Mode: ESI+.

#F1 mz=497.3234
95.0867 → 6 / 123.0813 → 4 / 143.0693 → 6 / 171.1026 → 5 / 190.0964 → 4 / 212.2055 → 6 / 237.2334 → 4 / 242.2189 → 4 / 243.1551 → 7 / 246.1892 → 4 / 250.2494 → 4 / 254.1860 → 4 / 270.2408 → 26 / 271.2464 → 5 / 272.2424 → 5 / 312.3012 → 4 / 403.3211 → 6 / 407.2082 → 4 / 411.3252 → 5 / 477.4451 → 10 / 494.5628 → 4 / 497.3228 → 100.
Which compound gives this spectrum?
Best ion formula, uncertain: C31H45O5+. This scan alone may not settle the call. Retention 8.8 min.

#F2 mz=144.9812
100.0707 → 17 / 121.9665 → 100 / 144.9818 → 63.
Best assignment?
Best ion formula, uncertain: C2H7ClO3P+. This scan alone may not settle the call. Much of the strong signal is not assigned to this ion. Retention 8.5 min.

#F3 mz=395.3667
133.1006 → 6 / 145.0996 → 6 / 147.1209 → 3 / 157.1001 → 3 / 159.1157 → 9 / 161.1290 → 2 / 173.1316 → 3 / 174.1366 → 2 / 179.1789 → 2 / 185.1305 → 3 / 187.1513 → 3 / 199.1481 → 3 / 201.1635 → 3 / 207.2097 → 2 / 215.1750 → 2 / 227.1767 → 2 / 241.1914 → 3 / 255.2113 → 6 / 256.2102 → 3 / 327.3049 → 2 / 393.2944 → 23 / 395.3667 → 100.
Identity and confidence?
Best ion formula, uncertain: C29H47+. Estimated probability 0.84. Retention 8.5 min.
Assigned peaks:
- m/z 395.3667 precursor
- m/z 327.3049 C24H39+ (C5H8 lost)
- m/z 255.2113 C19H27+
- m/z 207.2097 C15H27+
- m/z 201.1635 C15H21+
- m/z 199.1481 C15H19+
- m/z 185.1305 C14H17+
- m/z 179.1789 C13H23+
- m/z 173.1316 C13H17+
- m/z 159.1157 C12H15+
- m/z 157.1001 C12H13+
- m/z 145.0996 C11H13+
- m/z 133.1006 C10H13+

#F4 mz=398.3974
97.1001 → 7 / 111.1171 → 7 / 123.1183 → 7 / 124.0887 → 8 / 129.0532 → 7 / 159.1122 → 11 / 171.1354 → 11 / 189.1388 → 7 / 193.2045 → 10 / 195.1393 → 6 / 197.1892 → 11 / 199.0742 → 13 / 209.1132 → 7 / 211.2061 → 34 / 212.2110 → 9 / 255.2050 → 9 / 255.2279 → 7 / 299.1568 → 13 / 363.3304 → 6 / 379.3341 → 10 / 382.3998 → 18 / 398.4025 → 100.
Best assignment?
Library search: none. No confident formula. By mass alone: 111.1171 C8H15+, 97.1001 C7H13+. Retention 8.9 min.

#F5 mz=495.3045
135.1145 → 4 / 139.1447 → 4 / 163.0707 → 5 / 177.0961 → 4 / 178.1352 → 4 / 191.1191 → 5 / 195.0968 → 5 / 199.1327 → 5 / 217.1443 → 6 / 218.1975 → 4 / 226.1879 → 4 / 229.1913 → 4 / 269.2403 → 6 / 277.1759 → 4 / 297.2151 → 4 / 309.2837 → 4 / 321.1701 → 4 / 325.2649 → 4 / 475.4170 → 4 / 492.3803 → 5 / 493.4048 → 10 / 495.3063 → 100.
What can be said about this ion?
Best ion formula, uncertain: C24H48O8P+. This scan alone may not settle the call. Retention 8.5 min.

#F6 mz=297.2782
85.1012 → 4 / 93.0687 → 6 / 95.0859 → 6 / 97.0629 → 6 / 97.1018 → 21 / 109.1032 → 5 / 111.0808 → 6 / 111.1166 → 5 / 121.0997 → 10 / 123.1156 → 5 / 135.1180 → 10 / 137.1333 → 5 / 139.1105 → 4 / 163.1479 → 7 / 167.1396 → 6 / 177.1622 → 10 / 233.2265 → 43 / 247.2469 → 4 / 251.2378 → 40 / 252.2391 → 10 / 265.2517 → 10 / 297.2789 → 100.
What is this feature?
A weak lead: FA 17:1 ethyl ester, C19H36O2, [M+H]+. Estimated probability 0.52. Retention 8.6 min.
Assigned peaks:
- m/z 297.2789 precursor
- m/z 265.2517 C18H33O+ (CH4O lost)
- m/z 251.2378 C17H31O+ (C2H6O lost)
- m/z 233.2265 C17H29+ (C2H8O2 lost)
- m/z 163.1479 C12H19+
- m/z 139.1105 C9H15O+
- m/z 137.1333 C10H17+
- m/z 123.1156 C9H15+
- m/z 121.0997 C9H13+
- m/z 111.1166 C8H15+
- m/z 111.0808 C7H11O+
- m/z 97.1018 C7H13+
- m/z 95.0859 C7H11+
- m/z 93.0687 C7H9+
- m/z 85.1012 C6H13+

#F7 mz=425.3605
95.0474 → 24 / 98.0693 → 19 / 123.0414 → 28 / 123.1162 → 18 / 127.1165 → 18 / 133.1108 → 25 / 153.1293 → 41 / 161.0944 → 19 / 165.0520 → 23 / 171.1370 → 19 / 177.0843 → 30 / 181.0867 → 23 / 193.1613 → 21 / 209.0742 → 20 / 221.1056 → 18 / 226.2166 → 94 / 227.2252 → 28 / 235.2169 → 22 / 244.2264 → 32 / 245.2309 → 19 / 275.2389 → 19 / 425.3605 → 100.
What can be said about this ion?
Best ion formula, uncertain: C26H49O4+. This scan alone may not settle the call. Much of the strong signal is not assigned to this ion. Retention 8.7 min.

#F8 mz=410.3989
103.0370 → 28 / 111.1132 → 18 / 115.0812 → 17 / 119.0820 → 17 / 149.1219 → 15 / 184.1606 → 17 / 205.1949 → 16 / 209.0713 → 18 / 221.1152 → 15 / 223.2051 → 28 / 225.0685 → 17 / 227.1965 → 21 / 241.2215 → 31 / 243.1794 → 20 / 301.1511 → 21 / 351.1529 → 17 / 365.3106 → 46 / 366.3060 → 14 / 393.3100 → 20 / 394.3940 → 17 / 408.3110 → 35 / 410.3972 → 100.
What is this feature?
Best ion formula, uncertain: C26H52NO2+. This scan alone may not settle the call. Much of the strong signal is not assigned to this ion. Retention 8.7 min.

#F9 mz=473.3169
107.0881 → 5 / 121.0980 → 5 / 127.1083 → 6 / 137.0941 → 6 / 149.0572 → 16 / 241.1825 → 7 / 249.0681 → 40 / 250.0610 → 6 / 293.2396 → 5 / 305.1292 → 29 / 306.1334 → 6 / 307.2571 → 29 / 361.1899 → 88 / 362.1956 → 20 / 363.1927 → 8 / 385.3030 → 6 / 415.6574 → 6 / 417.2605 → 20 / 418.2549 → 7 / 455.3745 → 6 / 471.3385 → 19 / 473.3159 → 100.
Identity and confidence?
Composition C29H46O3P+; not identified further. This scan alone may not settle the call. Retention 8.5 min.

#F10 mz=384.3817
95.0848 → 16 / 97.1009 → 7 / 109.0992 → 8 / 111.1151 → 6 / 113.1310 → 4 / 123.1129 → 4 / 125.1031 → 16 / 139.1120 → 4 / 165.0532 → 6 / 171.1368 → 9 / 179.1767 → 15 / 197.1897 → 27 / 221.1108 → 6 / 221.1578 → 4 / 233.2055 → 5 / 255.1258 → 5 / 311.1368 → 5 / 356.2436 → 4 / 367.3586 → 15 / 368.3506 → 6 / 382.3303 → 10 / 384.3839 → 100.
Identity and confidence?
Best ion formula, uncertain: C24H50NO2+. Retention 8.6 min.

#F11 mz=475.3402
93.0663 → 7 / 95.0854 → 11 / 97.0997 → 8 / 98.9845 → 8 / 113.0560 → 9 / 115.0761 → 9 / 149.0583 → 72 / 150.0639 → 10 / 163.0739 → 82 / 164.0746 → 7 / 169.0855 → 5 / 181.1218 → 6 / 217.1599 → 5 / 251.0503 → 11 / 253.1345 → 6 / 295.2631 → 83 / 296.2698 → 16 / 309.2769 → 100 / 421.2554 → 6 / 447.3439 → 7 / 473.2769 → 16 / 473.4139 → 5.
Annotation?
Best ion formula, uncertain: C29H47O5+. Estimated probability 0.87. Retention 8.8 min.
Structure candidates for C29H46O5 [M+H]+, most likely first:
- 10% 2-[2-[(Z)-octadec-9-enoyl]oxyethoxy]ethyl benzoate, CCCCCCCCC=CCCCCCCCC(=O)OCCOCCOC(=O)c1ccccc1
- 90% none of these
Assigned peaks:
- m/z 447.3439 C28H47O4+ (CO lost)
- m/z 309.2769 C20H37O2+
- m/z 295.2631 C19H35O2+
- m/z 181.1218 C11H17O2+
- m/z 169.0855 C9H13O3+
- m/z 163.0739 C10H11O2+
- m/z 149.0583 C9H9O2+
- m/z 115.0761 C6H11O2+
- m/z 97.0997 C7H13+
- m/z 95.0854 C7H11+

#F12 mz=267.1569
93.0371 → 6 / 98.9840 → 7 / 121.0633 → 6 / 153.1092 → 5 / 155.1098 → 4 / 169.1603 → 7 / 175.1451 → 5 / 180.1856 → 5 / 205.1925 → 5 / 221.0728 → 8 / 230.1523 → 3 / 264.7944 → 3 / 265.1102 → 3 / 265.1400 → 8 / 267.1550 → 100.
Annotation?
Best ion formula, uncertain: C13H24NaO4+. This scan alone may not settle the call. Retention 8.5 min.

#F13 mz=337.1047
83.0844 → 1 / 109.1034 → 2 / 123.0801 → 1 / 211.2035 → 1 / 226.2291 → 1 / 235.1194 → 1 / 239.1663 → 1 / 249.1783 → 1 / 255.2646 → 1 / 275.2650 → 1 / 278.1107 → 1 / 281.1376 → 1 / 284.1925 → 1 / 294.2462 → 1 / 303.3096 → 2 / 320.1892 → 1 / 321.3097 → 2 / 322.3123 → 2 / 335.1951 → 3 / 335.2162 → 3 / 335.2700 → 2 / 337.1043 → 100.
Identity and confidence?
Best ion formula, uncertain: C18H18NaO5+. This scan alone may not settle the call. Retention 8.5 min.

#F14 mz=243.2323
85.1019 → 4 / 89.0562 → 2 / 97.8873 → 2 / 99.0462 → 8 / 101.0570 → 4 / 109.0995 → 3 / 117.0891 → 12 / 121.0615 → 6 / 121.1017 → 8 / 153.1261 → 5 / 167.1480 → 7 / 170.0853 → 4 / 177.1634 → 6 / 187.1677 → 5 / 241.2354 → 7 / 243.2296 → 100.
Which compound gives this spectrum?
Best ion formula, uncertain: C15H31O2+. Possibly formed in the source. Retention 8.5 min.

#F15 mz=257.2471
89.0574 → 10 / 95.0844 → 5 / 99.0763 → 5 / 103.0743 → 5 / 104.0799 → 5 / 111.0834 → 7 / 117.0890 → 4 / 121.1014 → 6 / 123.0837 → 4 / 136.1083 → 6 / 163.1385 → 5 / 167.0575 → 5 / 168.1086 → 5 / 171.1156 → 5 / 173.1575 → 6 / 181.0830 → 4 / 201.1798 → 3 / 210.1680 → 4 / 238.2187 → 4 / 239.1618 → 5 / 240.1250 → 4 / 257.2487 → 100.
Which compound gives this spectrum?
Likely formula C16H32O2 ([M+H]+, ion C16H33O2+). Retention 8.8 min.

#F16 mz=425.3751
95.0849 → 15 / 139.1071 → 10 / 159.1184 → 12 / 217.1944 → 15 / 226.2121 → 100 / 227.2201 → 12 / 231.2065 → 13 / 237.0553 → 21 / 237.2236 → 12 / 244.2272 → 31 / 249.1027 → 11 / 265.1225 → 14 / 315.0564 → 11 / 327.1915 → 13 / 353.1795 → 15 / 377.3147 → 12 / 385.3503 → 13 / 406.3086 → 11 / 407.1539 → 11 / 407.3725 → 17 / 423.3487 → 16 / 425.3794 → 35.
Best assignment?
Composition C30H49O+; not identified further. This scan alone may not settle the call. Much of the strong signal is not assigned to this ion. Retention 8.7 min.

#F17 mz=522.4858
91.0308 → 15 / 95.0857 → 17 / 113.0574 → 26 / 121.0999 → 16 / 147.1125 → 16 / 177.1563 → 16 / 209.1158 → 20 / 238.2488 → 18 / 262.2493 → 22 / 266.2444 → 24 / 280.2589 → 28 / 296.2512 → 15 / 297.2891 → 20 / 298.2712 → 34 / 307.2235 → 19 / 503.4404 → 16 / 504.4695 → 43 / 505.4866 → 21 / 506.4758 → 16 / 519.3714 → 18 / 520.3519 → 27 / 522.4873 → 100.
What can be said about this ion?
Composition C33H64NO3+; not identified further. This scan alone may not settle the call. Much of the strong signal is not assigned to this ion. Retention 8.7 min.

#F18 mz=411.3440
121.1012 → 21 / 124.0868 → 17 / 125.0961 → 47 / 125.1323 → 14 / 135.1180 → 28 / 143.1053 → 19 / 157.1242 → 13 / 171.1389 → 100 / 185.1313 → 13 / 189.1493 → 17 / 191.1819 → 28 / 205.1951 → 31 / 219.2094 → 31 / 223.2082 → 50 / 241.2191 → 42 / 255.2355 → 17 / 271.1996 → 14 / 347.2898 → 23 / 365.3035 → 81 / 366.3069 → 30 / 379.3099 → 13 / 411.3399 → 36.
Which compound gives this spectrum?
Best ion formula, uncertain: C25H47O4+. This scan alone may not settle the call. Retention 8.8 min.

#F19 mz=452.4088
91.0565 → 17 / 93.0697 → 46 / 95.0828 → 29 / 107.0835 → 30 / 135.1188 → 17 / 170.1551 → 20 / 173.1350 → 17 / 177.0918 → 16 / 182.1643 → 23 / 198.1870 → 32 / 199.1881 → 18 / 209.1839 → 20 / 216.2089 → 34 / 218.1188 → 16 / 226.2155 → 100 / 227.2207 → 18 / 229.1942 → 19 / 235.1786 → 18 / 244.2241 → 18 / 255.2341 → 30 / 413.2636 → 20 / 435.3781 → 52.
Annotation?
Best ion formula, uncertain: C28H54NO3+. This scan alone may not settle the call. Retention 8.9 min.

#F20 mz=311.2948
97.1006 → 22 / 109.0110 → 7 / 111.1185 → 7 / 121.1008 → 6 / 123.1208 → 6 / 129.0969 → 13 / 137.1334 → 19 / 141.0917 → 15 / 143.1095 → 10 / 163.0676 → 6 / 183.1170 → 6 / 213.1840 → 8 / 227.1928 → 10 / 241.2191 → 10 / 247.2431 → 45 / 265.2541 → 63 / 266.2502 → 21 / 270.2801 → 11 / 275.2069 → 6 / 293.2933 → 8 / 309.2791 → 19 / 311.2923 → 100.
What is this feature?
Composition C20H39O2+; not identified further. Retention 8.8 min.

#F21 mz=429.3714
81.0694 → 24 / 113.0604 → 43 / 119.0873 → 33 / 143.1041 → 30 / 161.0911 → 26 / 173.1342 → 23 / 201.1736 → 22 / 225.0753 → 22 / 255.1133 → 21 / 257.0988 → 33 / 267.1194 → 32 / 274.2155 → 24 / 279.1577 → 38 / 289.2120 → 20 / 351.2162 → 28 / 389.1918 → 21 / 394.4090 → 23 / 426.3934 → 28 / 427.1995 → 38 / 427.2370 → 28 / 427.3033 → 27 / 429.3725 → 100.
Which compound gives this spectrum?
Best ion formula, uncertain: C29H49O2+. Much of the strong signal is not assigned to this ion. Retention 8.7 min.

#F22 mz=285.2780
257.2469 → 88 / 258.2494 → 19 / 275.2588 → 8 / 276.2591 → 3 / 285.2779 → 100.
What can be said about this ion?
Likely ethyl hexadecanoate, CCCCCCCCCCCCCCCC(=O)OCC or a close isomer (C18H36O2, [M+H]+). Estimated probability 0.73. Retention 8.8 min.
Structure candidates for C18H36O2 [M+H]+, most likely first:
- 73% ethyl hexadecanoate, CCCCCCCCCCCCCCCC(=O)OCC
- 27% none of these
Assigned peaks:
- m/z 285.2779 precursor
- m/z 257.2469 C16H33O2+ (C2H4 lost)

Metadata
Organism: Homo sapiens
MS platform: maXis
Preparation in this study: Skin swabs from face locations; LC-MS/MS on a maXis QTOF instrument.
Material: facial skin swab
Time: day 1, 8 hours after first use
Treatment: Colgate facial cleanser
Dataset: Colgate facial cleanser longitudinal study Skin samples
Keywords: Facial cleanser, skin, temporal
MassIVE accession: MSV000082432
